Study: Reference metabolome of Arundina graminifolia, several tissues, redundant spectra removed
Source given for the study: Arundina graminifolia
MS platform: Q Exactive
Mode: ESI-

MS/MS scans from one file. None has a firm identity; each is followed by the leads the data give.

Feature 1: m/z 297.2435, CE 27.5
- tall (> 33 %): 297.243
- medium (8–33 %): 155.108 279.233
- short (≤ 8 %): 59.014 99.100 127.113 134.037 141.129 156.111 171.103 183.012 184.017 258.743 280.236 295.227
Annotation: Composition C18H33O3-; not identified further.

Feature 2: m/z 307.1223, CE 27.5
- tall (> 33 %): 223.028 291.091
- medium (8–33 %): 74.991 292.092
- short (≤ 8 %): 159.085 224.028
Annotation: Ranked ion formulas (unconfirmed): C13H23O6S- (score 0.84, explains 66%); C16H20ClN2O2- (score 0.15, explains 50%). If right, neutral C13H24O6S, [M-H]-. Under C13H23O6S-: fragment formulas: 291.091 C12H19O6S-, 223.028 C7H11O6S-, 159.085 C8H15OS-, 74.991 C2H3OS-.

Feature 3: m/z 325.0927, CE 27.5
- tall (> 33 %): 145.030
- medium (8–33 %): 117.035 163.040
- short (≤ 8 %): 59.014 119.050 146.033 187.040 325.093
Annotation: Tentatively O=C(C=Cc1ccc(O)cc1)OC1C(O)OC(CO)C(O)C1O or a related isomer (C15H18O8, [M-H]-). Estimated probability 0.52.
Chance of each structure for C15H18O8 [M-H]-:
  O=C(C=Cc1ccc(O)cc1)OC1C(O)OC(CO)C(O)C1O 0.22
  O=C(C=Cc1ccc(O)cc1)OC1C(CO)OC(O)C(O)C1O 0.03
  something else 0.75
Assigned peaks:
  59.014: C2H3O2-
  117.035: C8H5O-
  119.050: C8H7O-
  145.030: C9H5O2- loss of C6H12O6
  163.040: C9H7O3- loss of C6H10O5
  325.093: C15H17O8- (precursor)

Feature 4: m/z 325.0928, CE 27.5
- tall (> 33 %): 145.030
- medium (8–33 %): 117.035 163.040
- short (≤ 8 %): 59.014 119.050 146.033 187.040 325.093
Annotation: Tentatively O=C(C=Cc1ccc(O)cc1)OC1C(O)OC(CO)C(O)C1O or a related isomer (C15H18O8, [M-H]-). Estimated probability 0.52.
Chance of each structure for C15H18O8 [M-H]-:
  O=C(C=Cc1ccc(O)cc1)OC1C(O)OC(CO)C(O)C1O 0.22
  O=C(C=Cc1ccc(O)cc1)OC1C(CO)OC(O)C(O)C1O 0.03
  something else 0.75
Assigned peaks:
  59.014: C2H3O2-
  117.035: C8H5O-
  119.050: C8H7O-
  145.030: C9H5O2- loss of C6H12O6
  163.040: C9H7O3- loss of C6H10O5
  325.093: C15H17O8- (precursor)

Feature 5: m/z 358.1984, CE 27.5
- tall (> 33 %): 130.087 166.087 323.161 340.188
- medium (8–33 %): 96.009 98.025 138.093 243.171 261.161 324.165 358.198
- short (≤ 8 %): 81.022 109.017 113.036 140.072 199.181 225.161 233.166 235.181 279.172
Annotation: Tentatively Asp-Ile-Leu, CCC(C)C(NC(=O)C(N)CC(=O)O)C(=O)NC(CC(C)C)C(=O)O or a related isomer (C16H29N3O6, [M-H]-). Estimated probability 0.51.
Chance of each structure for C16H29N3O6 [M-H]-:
  Asp-Ile-Leu, CCC(C)C(NC(=O)C(N)CC(=O)O)C(=O)NC(CC(C)C)C(=O)O 0.08
  Asp-Ile-Ile, CCC(C)C(NC(=O)C(NC(=O)C(N)CC(=O)O)C(C)CC)C(=O)O 0.06
  Asp-Leu-Ile, CCC(C)C(NC(=O)C(CC(C)C)NC(=O)C(N)CC(=O)O)C(=O)O 0.06
  something else 0.80
Assigned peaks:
  96.009: C4H2NO2-
  98.025: C4H4NO2-
  113.036: C4H5N2O2-
  130.087: C6H12NO2-
  138.093: C8H12NO-
  140.072: C7H10NO2-
  166.087: C9H12NO2- loss of C7H16N2O4
  199.181: C11H23N2O- loss of C5H5NO5
  225.161: C12H21N2O2- loss of C4H7NO4
  233.166: C14H21N2O- loss of C2H7NO5
  235.181: C14H23N2O- loss of C2H5NO5
  243.171: C12H23N2O3- loss of C4H5NO3
  261.161: C15H21N2O2- loss of CH7NO4
  279.172: C15H23N2O3- loss of CH5NO3
  323.161: C16H23N2O5- loss of H2O + NH3
  358.198: C16H28N3O6- (precursor)

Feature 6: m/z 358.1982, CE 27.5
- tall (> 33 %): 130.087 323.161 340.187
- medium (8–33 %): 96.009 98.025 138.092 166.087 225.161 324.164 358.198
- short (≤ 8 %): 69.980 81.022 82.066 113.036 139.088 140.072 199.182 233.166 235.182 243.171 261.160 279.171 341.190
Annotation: Tentatively Asp-Ile-Leu, CCC(C)C(NC(=O)C(N)CC(=O)O)C(=O)NC(CC(C)C)C(=O)O or a related isomer (C16H29N3O6, [M-H]-). Estimated probability 0.51.
Chance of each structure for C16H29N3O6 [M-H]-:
  Asp-Ile-Leu, CCC(C)C(NC(=O)C(N)CC(=O)O)C(=O)NC(CC(C)C)C(=O)O 0.08
  Asp-Ile-Ile, CCC(C)C(NC(=O)C(NC(=O)C(N)CC(=O)O)C(C)CC)C(=O)O 0.06
  Asp-Leu-Ile, CCC(C)C(NC(=O)C(CC(C)C)NC(=O)C(N)CC(=O)O)C(=O)O 0.06
  something else 0.80
Assigned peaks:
  96.009: C4H2NO2-
  98.025: C4H4NO2-
  113.036: C4H5N2O2-
  130.087: C6H12NO2-
  138.092: C8H12NO-
  139.088: C7H11N2O-
  140.072: C7H10NO2-
  166.087: C9H12NO2- loss of C7H16N2O4
  225.161: C12H21N2O2- loss of C4H7NO4
  235.182: C14H23N2O- loss of C2H5NO5
  323.161: C16H23N2O5- loss of H2O + NH3
  358.198: C16H28N3O6- (precursor)

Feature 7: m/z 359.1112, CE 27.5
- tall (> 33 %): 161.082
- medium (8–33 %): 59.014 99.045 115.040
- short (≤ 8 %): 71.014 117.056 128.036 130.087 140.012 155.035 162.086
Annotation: Small ions: 155.035 C7H7O4-, 130.087 C6H12NO2-, 115.040 C5H7O3-, 99.045 C5H7O2-, 71.014 C3H3O2-, 59.014 C2H3O2-.

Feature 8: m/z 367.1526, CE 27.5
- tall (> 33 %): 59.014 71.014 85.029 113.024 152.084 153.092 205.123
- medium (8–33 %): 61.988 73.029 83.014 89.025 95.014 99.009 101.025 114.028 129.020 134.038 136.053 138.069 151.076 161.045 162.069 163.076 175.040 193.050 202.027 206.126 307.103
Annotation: Small ions: 129.020 C5H5O4-, 113.024 C5H5O3-, 101.025 C4H5O3-, 99.009 C4H3O3-, 95.014 C5H3O2-, 89.025 C3H5O3-, 85.029 C4H5O2-, 83.014 C4H3O2-, 73.029 C3H5O2-, 71.014 C3H3O2-, 59.014 C2H3O2-. Often a marker: 113.024 (hexuronic acid or hexose fragment), 89.025 (lactate); isomers are possible.

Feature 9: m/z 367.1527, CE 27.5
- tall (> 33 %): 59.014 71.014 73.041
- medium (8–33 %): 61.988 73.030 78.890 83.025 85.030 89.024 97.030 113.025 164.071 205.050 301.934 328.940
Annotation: Small ions: 113.025 C5H5O3-, 97.030 C5H5O2-, 89.024 C3H5O3-, 85.030 C4H5O2-, 83.025 C3H3N2O-, 73.041 C2H5N2O-, 73.030 C3H5O2-, 71.014 C3H3O2-, 59.014 C2H3O2-. Often a marker: 113.025 (hexuronic acid or hexose fragment), 89.024 (lactate); isomers are possible. Ranked ion formulas (unconfirmed): C18H19N6O3- (score 0.48, explains 77%).

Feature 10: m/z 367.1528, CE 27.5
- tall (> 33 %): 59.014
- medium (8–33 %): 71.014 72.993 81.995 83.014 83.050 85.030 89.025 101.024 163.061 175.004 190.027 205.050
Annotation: Small ions: 101.024 C4H5O3-, 89.025 C3H5O3-, 85.030 C4H5O2-, 83.050 C5H7O-, 83.014 C4H3O2-, 71.014 C3H3O2-, 59.014 C2H3O2-. Often a marker: 89.025 (lactate); isomers are possible.

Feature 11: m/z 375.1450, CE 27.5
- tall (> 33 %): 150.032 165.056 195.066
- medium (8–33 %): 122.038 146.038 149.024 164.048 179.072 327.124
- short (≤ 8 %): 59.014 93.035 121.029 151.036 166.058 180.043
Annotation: Tentatively COc1cc(C(O)C(CO)Oc2ccc(C=CCO)cc2OC)ccc1O (C20H24O7, [M-H]-). Estimated probability 0.51.
Chance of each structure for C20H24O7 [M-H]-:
  COc1cc(C(O)C(CO)Oc2ccc(C=CCO)cc2OC)ccc1O 0.51
  COc1cc(C=CCO)ccc1Oc1ccc(C(O)C(O)CO)cc1OC 0.05
  COc1cc(C(O)C(CO)Oc2cccc(OC)c2C=CCO)ccc1O 0.05
  something else 0.39
Assigned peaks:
  59.014: C2H3O2-
  93.035: C6H5O-
  121.029: C7H5O2-
  122.038: C7H6O2-•
  149.024: C8H5O3-
  150.032: C8H6O3-•
  165.056: C9H9O3-
  179.072: C10H11O3- loss of C10H12O4
  195.066: C10H11O4- loss of C10H12O3
  327.124: C19H19O5- loss of CH4O2

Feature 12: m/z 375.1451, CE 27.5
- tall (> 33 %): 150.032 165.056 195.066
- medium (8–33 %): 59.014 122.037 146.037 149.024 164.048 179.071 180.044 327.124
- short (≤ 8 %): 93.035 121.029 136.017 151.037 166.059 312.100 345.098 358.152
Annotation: Tentatively COc1cc(C(O)C(CO)Oc2ccc(C=CCO)cc2OC)ccc1O (C20H24O7, [M-H]-). Estimated probability 0.51.
Chance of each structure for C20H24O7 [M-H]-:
  COc1cc(C(O)C(CO)Oc2ccc(C=CCO)cc2OC)ccc1O 0.51
  COc1cc(C=CCO)ccc1Oc1ccc(C(O)C(O)CO)cc1OC 0.05
  COc1cc(C(O)C(CO)Oc2cccc(OC)c2C=CCO)ccc1O 0.05
  something else 0.39
Assigned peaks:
  59.014: C2H3O2-
  121.029: C7H5O2-
  122.037: C7H6O2-•
  146.037: C9H6O2-•
  149.024: C8H5O3-
  150.032: C8H6O3-•
  164.048: C9H8O3-•
  165.056: C9H9O3-
  179.071: C10H11O3- loss of C10H12O4
  195.066: C10H11O4- loss of C10H12O3
  327.124: C19H19O5- loss of CH4O2

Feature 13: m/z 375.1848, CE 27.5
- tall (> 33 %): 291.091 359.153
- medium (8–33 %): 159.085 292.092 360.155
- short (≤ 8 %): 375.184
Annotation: Ranked ion formulas (unconfirmed): C21H28ClN2O2- (score 0.42, explains 59%); C18H31O6S- (score 0.24, explains 74%).

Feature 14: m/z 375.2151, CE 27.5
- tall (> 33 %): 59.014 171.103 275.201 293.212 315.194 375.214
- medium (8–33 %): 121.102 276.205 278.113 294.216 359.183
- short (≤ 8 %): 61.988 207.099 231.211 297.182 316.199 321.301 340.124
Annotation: Neutral losses: C2H4O2 to 315.194. Small ions: 171.103 C9H15O3-, 121.102 C9H13-, 59.014 C2H3O2-.

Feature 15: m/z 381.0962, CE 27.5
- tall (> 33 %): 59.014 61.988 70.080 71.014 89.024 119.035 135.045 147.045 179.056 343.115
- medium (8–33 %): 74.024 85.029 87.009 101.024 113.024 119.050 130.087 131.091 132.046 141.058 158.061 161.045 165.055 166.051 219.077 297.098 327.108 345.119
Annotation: Neutral losses: HCl to 345.119. Small ions: 158.061 C10H8NO-, 130.087 C6H12NO2-, 119.050 C8H7O-, 113.024 C5H5O3-, 101.024 C4H5O3-, 89.024 C3H5O3-, 87.009 C3H3O3-, 74.024 C2H4NO2-, 71.014 C3H3O2-, 59.014 C2H3O2-. Often a marker: 113.024 (hexuronic acid or hexose fragment), 89.024 (lactate); isomers are possible.

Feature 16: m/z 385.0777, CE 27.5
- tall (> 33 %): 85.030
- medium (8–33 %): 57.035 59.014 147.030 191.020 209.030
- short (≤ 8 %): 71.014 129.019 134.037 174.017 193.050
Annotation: [M-H]- of C16H18O11, probably O-Feruloylgalactaric acid, COc1cc(C=CC(=O)OC(C(=O)O)C(O)C(O)C(O)C(=O)O)ccc1O. Estimated probability 0.82.
Chance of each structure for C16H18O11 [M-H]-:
  O-Feruloylgalactaric acid, COc1cc(C=CC(=O)OC(C(=O)O)C(O)C(O)C(O)C(=O)O)ccc1O 0.82
  something else 0.18
Assigned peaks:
  57.035: C3H5O-
  59.014: C2H3O2- acetate or sugar cross-ring ion
  71.014: C3H3O2-
  85.030: C4H5O2-
  129.019: C5H5O4-
  147.030: C5H7O5-
  191.020: C6H7O7- (piece *C(C(=O)O)C(O)C(O)C(O)C(=O)O)
  209.030: C6H9O8- (piece *OC(C(=O)O)C(O)C(O)C(O)C(=O)O)

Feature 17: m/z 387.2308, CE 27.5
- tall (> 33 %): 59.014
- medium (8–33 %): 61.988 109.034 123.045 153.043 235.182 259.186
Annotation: Small ions: 123.045 C7H7O2-, 59.014 C2H3O2-.

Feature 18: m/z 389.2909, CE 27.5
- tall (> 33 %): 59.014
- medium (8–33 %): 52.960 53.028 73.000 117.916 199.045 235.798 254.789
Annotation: Best ion formula, uncertain: C21H41O6-. Estimated probability 0.89.
Assigned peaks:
  59.014: C2H3O2-

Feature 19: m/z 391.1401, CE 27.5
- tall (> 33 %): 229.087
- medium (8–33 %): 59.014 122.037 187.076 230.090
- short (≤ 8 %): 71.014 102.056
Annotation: Tentatively OCC1OC(Oc2ccc(CCc3cc(O)cc(O)c3)cc2)C(O)C(O)C1O or a related isomer (C20H24O8, [M-H]-). Estimated probability 0.52.
Assigned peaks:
  59.014: C2H3O2-
  71.014: C3H3O2-
  122.037: C7H6O2-•
  187.076: C12H11O2-
  229.087: C14H13O3- loss of C6H10O5
